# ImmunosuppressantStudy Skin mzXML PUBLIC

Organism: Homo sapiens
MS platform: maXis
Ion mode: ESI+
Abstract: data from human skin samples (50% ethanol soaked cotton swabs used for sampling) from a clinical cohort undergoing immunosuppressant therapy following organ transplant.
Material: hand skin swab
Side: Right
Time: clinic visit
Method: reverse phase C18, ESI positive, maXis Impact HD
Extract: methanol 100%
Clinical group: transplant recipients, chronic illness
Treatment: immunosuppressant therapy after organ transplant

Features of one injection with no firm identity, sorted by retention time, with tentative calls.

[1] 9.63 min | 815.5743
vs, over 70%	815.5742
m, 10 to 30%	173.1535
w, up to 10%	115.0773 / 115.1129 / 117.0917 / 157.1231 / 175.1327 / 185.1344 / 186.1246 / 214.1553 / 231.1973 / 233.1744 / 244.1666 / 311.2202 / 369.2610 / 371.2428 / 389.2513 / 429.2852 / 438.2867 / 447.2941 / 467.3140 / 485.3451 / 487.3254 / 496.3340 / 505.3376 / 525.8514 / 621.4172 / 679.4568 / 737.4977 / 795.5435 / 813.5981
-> Low-mass fragments fit 157.1231 C9H17O2+, 117.0917 C6H13O2+. No confident formula. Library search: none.

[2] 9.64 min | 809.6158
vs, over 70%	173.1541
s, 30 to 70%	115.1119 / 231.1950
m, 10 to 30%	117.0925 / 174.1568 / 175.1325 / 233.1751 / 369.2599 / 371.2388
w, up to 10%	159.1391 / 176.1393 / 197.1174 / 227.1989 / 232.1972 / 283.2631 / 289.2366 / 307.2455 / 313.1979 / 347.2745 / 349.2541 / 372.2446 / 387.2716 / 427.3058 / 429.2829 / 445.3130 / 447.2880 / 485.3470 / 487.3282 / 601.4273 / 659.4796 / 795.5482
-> Low-mass fragments fit 173.1541 C10H21O2+, 159.1391 C9H19O2+. No confident formula. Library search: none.

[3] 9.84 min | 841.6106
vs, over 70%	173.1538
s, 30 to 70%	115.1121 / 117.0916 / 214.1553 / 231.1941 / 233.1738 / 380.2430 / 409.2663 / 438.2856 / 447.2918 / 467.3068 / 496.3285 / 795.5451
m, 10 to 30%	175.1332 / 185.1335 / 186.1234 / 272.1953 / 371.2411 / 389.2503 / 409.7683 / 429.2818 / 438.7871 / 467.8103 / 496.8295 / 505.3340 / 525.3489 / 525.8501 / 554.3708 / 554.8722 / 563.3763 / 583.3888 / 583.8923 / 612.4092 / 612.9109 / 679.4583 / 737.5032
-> Low-mass fragments fit 117.0916 C6H13O2+, 115.1121 C7H15O+. No confident formula. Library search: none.

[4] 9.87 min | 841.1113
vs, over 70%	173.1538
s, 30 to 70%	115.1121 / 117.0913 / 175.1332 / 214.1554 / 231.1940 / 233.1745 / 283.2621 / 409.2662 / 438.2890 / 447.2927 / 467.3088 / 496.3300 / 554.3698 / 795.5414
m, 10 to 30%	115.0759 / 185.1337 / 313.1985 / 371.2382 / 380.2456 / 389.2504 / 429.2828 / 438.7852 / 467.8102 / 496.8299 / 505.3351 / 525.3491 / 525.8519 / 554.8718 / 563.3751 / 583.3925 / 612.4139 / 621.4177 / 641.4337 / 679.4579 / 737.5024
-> Low-mass fragments fit 117.0913 C6H13O2+, 115.1121 C7H15O+, 115.0759 C6H11O2+. No confident formula. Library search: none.
